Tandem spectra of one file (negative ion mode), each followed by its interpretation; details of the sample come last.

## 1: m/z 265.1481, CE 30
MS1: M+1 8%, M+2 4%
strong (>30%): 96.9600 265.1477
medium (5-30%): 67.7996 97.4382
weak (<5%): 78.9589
Likely Dodecyl sulfate, CCCCCCCCCCCCOS(=O)(=O)O or a close isomer (C12H26O4S, [M-H]-). Class: Organic sulfuric acids and derivatives. Observed at 786 s.
Peak formulas, by exact mass: 96.9600 HO4S- (C12H24 lost) | 265.1477 C12H25O4S- (precursor)
Chance of each structure for C12H26O4S [M-H]-: Dodecyl sulfate, CCCCCCCCCCCCOS(=O)(=O)O 0.73 | none of these 0.27

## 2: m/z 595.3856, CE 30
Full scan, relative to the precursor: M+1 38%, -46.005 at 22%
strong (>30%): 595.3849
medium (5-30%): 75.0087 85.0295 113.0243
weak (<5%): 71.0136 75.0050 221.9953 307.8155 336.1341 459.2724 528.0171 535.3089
Best ion formula, uncertain: C33H55O9-. Observed at 786 s.
Peak formulas, by exact mass: 71.0136 C3H3O2- | 75.0087 C2H3O3- | 85.0295 C4H5O2- | 113.0243 C5H5O3- | 595.3849 C33H55O9- (precursor)

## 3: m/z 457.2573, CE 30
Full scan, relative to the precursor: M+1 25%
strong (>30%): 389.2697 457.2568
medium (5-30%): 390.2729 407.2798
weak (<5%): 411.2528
Likely formula C24H38O4 ([M-H+HCOONa]-, ion C25H38NaO6-). Class: Steroids and steroid derivatives. This ion alone may not settle the call. Observed at 786 s.
Peak formulas, by exact mass: 389.2697 C24H37O4- (CHNaO2 lost) | 457.2568 C25H38NaO6- (precursor)

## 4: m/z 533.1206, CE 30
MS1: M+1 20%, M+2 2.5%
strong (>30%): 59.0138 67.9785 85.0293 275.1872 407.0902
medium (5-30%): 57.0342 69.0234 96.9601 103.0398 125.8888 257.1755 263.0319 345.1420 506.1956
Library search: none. Formula: undetermined. Observed at 787 s.

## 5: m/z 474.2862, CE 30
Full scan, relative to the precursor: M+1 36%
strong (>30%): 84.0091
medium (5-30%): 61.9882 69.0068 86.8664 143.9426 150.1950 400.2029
Best ion formula, uncertain: C27H40NO6-. Observed at 788 s.
Peak formulas, by exact mass: 84.0091 C3H2NO2-

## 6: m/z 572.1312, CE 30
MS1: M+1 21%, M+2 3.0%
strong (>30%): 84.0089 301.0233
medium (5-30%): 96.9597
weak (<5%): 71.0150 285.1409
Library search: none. Tentative formulas, best first: C20H30NO16S- (score 0.27, explains 91%). Observed at 788 s.

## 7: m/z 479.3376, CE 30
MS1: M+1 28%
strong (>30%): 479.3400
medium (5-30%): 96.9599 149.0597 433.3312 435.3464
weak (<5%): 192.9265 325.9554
Best ion formula, uncertain: C28H47O6-. Observed at 788 s.

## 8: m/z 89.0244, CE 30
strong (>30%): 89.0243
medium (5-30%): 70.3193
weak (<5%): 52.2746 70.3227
The ion is C3H5O3-. A better scan would help confirm this. Observed at 789 s.

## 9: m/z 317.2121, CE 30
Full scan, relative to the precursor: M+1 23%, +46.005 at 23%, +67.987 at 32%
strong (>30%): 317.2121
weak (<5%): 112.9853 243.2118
Best ion formula, uncertain: C20H29O3-. A better scan would help confirm this. Observed at 790 s.
Peak formulas, by exact mass: 243.2118 C18H27- (C2H2O3 lost) | 317.2121 C20H29O3- (precursor)

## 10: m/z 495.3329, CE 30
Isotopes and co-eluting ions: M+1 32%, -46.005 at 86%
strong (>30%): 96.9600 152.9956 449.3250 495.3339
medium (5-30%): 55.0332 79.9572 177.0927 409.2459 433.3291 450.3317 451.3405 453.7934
The ion is C28H47O7-. Observed at 790 s.

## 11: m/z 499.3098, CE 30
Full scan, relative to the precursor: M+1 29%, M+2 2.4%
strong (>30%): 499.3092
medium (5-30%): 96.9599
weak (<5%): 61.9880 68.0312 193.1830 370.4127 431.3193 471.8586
Best ion formula, uncertain: C27H47O6S-. Class: Steroids and steroid derivatives. Observed at 791 s.
Peak formulas, by exact mass: 96.9599 HO4S- | 499.3092 C27H47O6S- (precursor)
Chance of each structure for C27H48O6S [M-H]-: CC(C)CCCC(C)C1CCC2C3CC(O)C4(O)CC(OS(=O)(=O)O)CCC4(C)C3CCC12C 0.29 | CC(CCC(O)(OS(=O)(=O)O)C(C)C)C1CCC2C3C(O)CC4CCCCC4(C)C3CCC12C 0.06 | CCC1C(O)C2C3CCC(C(C)CCC(C)OS(=O)(=O)O)C3(C)CCC2C2(C)CCC(O)CC12 0.04 | none of these 0.61

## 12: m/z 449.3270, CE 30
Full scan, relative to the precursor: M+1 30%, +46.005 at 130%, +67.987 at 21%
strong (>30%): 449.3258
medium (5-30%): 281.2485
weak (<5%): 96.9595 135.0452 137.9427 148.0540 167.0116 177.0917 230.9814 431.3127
[M-H]- of C27H46O5; a weak lead is trihydroxycholestanoic acid, CC(CCCC(C)C1CCC2C3C(O)CC4CC(O)CCC4(C)C3CC(O)C12C)C(=O)O or something close to it. Class: Steroids and steroid derivatives. A better scan would help confirm this. Observed at 791 s.
Peak formulas, by exact mass: 135.0452 C8H7O2- | 177.0917 C11H13O2- | 281.2485 C18H33O2- (C9H12O3 lost) | 449.3258 C27H45O5- (precursor)

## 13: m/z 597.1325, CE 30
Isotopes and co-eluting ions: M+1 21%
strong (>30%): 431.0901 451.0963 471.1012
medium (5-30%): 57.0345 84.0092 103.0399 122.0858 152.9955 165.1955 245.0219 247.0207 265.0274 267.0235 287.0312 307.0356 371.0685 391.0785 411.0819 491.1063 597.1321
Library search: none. Formula: undetermined. Observed at 791 s.

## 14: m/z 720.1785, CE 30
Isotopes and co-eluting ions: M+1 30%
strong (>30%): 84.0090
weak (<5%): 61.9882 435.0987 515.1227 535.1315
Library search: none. Tentative formulas, best first: C40H29F3N3O5S- (score 0.20, explains 87%); C43H28F2N3O4S- (score 0.12, explains 87%). Observed at 794 s.

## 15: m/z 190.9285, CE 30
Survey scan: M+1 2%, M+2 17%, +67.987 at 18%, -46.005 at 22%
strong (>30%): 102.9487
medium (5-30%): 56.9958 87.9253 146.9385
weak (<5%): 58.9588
Likely inorganic or metal-containing ion. Observed at 794 s.

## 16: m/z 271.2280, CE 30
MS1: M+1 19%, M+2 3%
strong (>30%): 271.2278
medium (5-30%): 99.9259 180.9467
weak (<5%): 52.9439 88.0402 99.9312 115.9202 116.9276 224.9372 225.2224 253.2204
The ion is C16H31O3-. Observed at 794 s.

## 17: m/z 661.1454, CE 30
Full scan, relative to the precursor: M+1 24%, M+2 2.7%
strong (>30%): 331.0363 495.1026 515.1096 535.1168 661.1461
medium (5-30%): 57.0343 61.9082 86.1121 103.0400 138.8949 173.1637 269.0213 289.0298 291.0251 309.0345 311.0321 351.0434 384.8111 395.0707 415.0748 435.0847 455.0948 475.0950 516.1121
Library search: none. Formula: undetermined. Observed at 795 s.

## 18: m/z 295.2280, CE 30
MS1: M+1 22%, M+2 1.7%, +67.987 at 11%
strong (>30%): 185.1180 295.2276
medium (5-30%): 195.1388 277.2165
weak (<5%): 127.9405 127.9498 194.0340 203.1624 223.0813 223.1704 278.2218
Tentatively the lipid FA 18:2;O (C18H32O3, [M-H]-). Observed at 795 s.
Peak formulas, by exact mass: 185.1180 C10H17O3- (C8H14 lost) | 195.1388 C12H19O2- (C6H12O lost) | 223.1704 C14H23O2- (C4H8O lost) | 277.2165 C18H29O2- (H2O lost) | 295.2276 C18H31O3- (precursor)

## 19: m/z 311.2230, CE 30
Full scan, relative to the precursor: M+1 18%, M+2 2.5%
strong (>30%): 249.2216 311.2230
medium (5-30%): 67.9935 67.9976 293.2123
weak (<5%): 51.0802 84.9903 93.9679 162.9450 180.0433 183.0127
Best ion formula, uncertain: C18H31O4-. This ion alone may not settle the call. Observed at 796 s.
Peak formulas, by exact mass: 249.2216 C17H29O- (CH2O3 lost) | 293.2123 C18H29O3- (H2O lost) | 311.2230 C18H31O4- (precursor)

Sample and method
Mass spectrometer: Thermo Scientific Q Exactive Plus
Repository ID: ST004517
